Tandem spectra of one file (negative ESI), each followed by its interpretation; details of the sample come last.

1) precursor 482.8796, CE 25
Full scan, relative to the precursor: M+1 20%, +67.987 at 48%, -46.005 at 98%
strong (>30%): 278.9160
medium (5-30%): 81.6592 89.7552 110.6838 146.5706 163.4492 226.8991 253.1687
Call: Reads as inorganic or metal-containing ion. A better scan would help confirm this. Estimated probability 0.78. Elutes at 7.4 min.

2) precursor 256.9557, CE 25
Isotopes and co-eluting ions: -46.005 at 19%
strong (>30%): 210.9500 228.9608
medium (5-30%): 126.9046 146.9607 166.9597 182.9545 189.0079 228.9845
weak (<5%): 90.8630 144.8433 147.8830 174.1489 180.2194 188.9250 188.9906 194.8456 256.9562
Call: Reads as inorganic or metal-containing ion. Estimated probability 0.80. Elutes at 7.5 min.

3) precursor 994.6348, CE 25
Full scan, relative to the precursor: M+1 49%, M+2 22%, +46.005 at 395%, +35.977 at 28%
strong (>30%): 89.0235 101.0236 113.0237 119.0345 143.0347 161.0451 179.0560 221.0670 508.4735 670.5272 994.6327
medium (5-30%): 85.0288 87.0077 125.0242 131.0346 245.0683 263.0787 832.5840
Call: Neutral losses: C12H20O10 to 670.5272. Assigned ions: 670.5272 C38H72NO8-, 221.0670 C8H13O7-, 179.0560 C6H11O6-, 161.0451 C6H9O5-, 143.0347 C6H7O4-, 119.0345 C4H7O4-. [M-H]- of C50H93NO18; a weak lead is iGb3Cer d18:1/14:0, CCCCCCCCCCCCCC=CC(O)C(COC1OC(CO)C(OC2OC(CO)C(O)C(OC3OC(CO)C(O)C(O)C3O)C2O)C(O)C1O)NC(=O)CCCCCCCCCCCCC or something close to it. Estimated probability 0.52. Elutes at 7.6 min.

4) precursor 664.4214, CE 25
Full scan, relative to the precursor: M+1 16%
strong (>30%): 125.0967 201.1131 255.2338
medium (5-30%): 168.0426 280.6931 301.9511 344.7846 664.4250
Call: Assigned ions: 255.2338 C16H31O2-, 201.1131 C10H17O4-. Likely formula C33H64NO10P ([M-H]-, ion C33H63NO10P-). Estimated probability 0.98. Elutes at 7.5 min.

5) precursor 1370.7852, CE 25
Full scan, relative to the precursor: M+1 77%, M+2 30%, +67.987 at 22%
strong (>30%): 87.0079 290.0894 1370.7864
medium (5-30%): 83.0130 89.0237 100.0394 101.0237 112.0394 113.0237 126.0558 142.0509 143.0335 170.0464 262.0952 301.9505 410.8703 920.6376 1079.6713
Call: Assigned ions: 1079.6713 C50H99N2O22-, 290.0894 C11H16NO8-, 142.0509 C6H8NO3-. Ion formula probably C65H116N3O27-. Estimated probability 0.66. Elutes at 7.4 min.
Chance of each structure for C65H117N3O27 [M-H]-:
- GM2 t18:0/16:1, CCCCCCC=CCCCCCCCC(=O)NC(COC1OC(CO)C(OC2OC(CO)C(OC3OC(CO)C(O)C(O)C3NC(C)=O)C(OC3(C(=O)O)CC(O)C(NC(C)=O)C(C(O)C(O)CO)O3)C2O)C(O)C1O)C(O)C(O)CCCCCCCCCCCCCC 0.29
- something else 0.71

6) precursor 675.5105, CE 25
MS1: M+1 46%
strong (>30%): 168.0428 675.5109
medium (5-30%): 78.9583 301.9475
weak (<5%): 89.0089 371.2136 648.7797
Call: Main product ions: 168.0428 C4H11NO4P-, 78.9583 O3P-. A weak lead: SM 31:1;O3, C36H73N2O7P, [M-H]-. Estimated probability 0.57. Elutes at 7.4 min.

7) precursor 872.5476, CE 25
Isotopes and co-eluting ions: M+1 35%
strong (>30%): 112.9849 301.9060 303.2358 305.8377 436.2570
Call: Ion formula probably C49H79NO10P-. Some main peaks are unassigned, so the spectrum may be mixed. Elutes at 7.5 min.

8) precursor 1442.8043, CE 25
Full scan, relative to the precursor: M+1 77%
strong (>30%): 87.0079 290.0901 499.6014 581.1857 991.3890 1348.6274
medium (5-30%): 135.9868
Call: The ion is C68H120N3O29-. A better scan would help confirm this. Elutes at 7.4 min.

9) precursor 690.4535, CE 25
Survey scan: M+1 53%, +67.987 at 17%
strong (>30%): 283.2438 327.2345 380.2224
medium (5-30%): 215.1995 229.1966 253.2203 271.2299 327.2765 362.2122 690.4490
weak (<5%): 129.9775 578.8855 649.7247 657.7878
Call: Fragment formulas: 327.2345 C22H31O2-, 283.2438 C21H31-. A weak lead: PE O-34:7, C39H66NO7P, [M-H]-. Estimated probability 0.59. Elutes at 7.4 min.

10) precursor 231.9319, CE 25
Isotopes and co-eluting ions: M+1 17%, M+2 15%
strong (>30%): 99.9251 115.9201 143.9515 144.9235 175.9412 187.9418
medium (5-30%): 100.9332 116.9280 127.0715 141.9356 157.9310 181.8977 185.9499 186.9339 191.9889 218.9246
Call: Reads as inorganic or metal-containing ion. Estimated probability 0.80. Elutes at 7.6 min.

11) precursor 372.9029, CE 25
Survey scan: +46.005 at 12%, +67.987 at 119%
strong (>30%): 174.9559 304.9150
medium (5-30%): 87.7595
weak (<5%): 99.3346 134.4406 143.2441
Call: Reads as inorganic or metal-containing ion. A better scan would help confirm this. Estimated probability 0.78. Elutes at 7.4 min.

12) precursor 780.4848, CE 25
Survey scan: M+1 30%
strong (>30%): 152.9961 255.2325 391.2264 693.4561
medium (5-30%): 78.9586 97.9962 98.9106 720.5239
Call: Fragments: 391.2264 C19H36O6P-, 152.9961 C3H6O5P-, 78.9586 O3P-. The ion is C42H71NO10P-. Elutes at 7.5 min.

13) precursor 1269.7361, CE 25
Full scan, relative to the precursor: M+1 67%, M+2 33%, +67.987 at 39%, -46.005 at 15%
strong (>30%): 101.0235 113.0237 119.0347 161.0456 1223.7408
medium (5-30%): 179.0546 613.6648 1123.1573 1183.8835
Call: Peaks explained: 161.0456 C6H9O5-, 119.0347 C4H7O4-. Ion formula probably C61H109N2O25-. Elutes at 7.4 min.

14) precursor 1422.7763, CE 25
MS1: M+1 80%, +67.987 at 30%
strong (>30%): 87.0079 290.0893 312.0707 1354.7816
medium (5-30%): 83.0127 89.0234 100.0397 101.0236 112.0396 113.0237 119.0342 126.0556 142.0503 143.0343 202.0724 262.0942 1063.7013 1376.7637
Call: [M-H+HCOONa]- of C65H117N3O26; a weak lead is CCCCCCCCCCCCCC=CC(O)C(COC1OC(CO)C(OC2OC(CO)C(OC3OC(COC4(C(=O)O)CC(O)C(NC(C)=O)C(C(O)C(O)CO)O4)C(O)C(O)C3NC(C)=O)C(O)C2O)C(O)C1O)NC(=O)CCCCCCCCCCCCCCC or something close to it. Another ion of the same compound would help confirm this. Estimated probability 0.52. Elutes at 7.6 min.

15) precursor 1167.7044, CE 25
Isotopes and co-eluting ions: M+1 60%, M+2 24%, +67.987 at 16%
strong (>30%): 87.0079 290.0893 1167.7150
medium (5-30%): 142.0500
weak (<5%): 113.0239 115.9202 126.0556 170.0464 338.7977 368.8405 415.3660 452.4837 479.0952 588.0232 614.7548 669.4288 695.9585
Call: Assigned ions: 290.0893 C11H16NO8-, 170.0464 C7H8NO4-, 126.0556 C6H8NO2-. Ion formula probably C57H103N2O22-. Estimated probability 0.70. Elutes at 7.4 min.

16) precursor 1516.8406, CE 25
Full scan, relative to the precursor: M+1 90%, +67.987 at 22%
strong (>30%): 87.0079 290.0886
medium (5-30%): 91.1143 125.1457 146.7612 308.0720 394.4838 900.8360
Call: Ion formula probably C71H126N3O31-. A better scan would help confirm this. Estimated probability 0.70. Elutes at 7.4 min.
Chance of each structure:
- GM1 d18:1/16:0, CCCCCCCCCCCCCC=CC(O)C(COC1OC(CO)C(OC2OC(CO)C(OC3OC(CO)C(O)C(OC4OC(CO)C(O)C(O)C4O)C3NC(C)=O)C(OC3(C(=O)O)CC(O)C(NC(C)=O)C(C(O)C(O)CO)O3)C2O)C(O)C1O)NC(=O)CCCCCCCCCCCCCCC as [M-H]- 0.18
- GM1 d20:0/14:1, CCCCC=CCCCCCCCC(=O)NC(COC1OC(CO)C(OC2OC(CO)C(OC3OC(CO)C(O)C(OC4OC(CO)C(O)C(O)C4O)C3NC(C)=O)C(OC3(C(=O)O)CC(O)C(NC(C)=O)C(C(O)C(O)CO)O3)C2O)C(O)C1O)C(O)CCCCCCCCCCCCCCCCC as [M-H]- 0.04
- GD3 d18:1/18:0, CCCCCCCCCCCCCC=CC(O)C(COC1OC(CO)C(OC2OC(CO)C(O)C(OC3(C(=O)O)CC(O)C(NC(C)=O)C(C(O)C(CO)OC4(C(=O)O)CC(O)C(NC(C)=O)C(C(O)C(O)CO)O4)O3)C2O)C(O)C1O)NC(=O)CCCCCCCCCCCCCCCCC as [M+HCOO]- 0.04
- something else 0.74

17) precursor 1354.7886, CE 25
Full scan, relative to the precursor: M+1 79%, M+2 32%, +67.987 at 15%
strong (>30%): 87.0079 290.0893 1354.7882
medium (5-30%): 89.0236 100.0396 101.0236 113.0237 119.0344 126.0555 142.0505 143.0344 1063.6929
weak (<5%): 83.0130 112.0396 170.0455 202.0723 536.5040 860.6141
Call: Fragments: 1063.6929 C54H99N2O18-, 290.0893 C11H16NO8-, 142.0505 C6H8NO3-. [M-H]- of C65H117N3O26; a weak lead is CCCCCCCCCCCCCC=CC(O)C(COC1OC(CO)C(OC2OC(CO)C(OC3OC(COC4(C(=O)O)CC(O)C(NC(C)=O)C(C(O)C(O)CO)O4)C(O)C(O)C3NC(C)=O)C(O)C2O)C(O)C1O)NC(=O)CCCCCCCCCCCCCCC or something close to it. Estimated probability 0.53. Elutes at 7.6 min.
Chance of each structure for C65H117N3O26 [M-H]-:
- GM2 d18:1/16:0, CCCCCCCCCCCCCC=CC(O)C(COC1OC(CO)C(OC2OC(CO)C(OC3OC(CO)C(O)C(O)C3NC(C)=O)C(OC3(C(=O)O)CC(O)C(NC(C)=O)C(C(O)C(O)CO)O3)C2O)C(O)C1O)NC(=O)CCCCCCCCCCCCCCC 0.30
- GM2 d20:1/14:0, CCCCCCCCCCCCCCCC=CC(O)C(COC1OC(CO)C(OC2OC(CO)C(OC3OC(CO)C(O)C(O)C3NC(C)=O)C(OC3(C(=O)O)CC(O)C(NC(C)=O)C(C(O)C(O)CO)O3)C2O)C(O)C1O)NC(=O)CCCCCCCCCCCCC 0.23
- CCCCCCCCCCCCCC=CC(O)C(COC1OC(CO)C(OC2OC(CO)C(OC3OC(COC4(C(=O)O)CC(O)C(NC(C)=O)C(C(O)C(O)CO)O4)C(O)C(O)C3NC(C)=O)C(O)C2O)C(O)C1O)NC(=O)CCCCCCCCCCCCCCC 0.03
- something else 0.44

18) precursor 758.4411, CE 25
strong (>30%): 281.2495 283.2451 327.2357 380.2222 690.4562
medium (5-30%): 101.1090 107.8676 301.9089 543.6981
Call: Ion formula probably C40H66NNaO9P-. Another ion of the same compound would help confirm this. The spectrum may be mixed. Elutes at 7.4 min.

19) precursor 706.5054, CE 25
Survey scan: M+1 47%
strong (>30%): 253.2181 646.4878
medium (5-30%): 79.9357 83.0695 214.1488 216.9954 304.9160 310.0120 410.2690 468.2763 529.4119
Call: Fragment formulas: 410.2690 C19H41NO6P-, 253.2181 C16H29O2-. Likely the lipid PC O-28:1 (C36H72NO7P, [M+HCOO]-). Estimated probability 0.81. Elutes at 7.5 min.

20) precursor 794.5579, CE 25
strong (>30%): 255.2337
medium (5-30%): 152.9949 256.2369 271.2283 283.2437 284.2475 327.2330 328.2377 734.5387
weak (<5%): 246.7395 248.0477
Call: Main product ions: 327.2330 C22H31O2-, 283.2437 C21H31-, 271.2283 C16H31O3-, 255.2337 C16H31O2-. A weak lead: PC 32:0;O, C40H80NO9P, [M+HCOO]-. Estimated probability 0.51. The spectrum may be mixed. Elutes at 7.6 min.

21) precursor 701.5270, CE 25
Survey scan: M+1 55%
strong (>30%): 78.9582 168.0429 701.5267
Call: Ion formula probably C38H74N2O7P-. Another ion of the same compound would help confirm this. Estimated probability 0.82. Elutes at 7.6 min.

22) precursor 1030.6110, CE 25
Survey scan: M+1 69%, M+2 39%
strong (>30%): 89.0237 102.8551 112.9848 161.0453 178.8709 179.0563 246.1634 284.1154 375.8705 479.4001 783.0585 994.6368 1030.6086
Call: [M+Cl]- of C50H93NO18; a weak lead is iGb3Cer d18:1/14:0, CCCCCCCCCCCCCC=CC(O)C(COC1OC(CO)C(OC2OC(CO)C(O)C(OC3OC(CO)C(O)C(O)C3O)C2O)C(O)C1O)NC(=O)CCCCCCCCCCCCC or something close to it. Another ion of the same compound would help confirm this. Estimated probability 0.51. Elutes at 7.6 min.

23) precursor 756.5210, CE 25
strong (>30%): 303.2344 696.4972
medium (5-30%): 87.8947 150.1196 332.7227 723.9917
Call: A weak lead: PE O-34:4, C39H72NO7P, [M+CH3COO]-. Estimated probability 0.63. Elutes at 7.6 min.

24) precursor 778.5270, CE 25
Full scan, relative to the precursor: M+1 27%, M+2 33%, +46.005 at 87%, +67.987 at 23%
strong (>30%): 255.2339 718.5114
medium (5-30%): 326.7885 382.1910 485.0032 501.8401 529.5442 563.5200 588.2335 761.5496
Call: Ion formula probably C40H77NO11P-. A better scan would help confirm this. Estimated probability 0.80. Elutes at 7.4 min.

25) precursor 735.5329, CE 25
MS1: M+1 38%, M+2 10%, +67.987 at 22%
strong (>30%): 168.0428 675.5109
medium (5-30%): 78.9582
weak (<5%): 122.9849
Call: Neutral losses: C2H4O2 to 675.5109. Assigned ions: 675.5109 C36H72N2O7P-, 168.0428 C4H11NO4P-. Likely formula C37H75N2O7P ([M+HCOO]-, ion C38H76N2O9P-). Estimated probability 0.72. Elutes at 7.4 min.

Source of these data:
Source: Homo sapiens
Mass spectrometer: ABI Sciex 6600 TripleTOF
Material: Cultured cells
Strain: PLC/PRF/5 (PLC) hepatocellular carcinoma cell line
Genotype: wild type
This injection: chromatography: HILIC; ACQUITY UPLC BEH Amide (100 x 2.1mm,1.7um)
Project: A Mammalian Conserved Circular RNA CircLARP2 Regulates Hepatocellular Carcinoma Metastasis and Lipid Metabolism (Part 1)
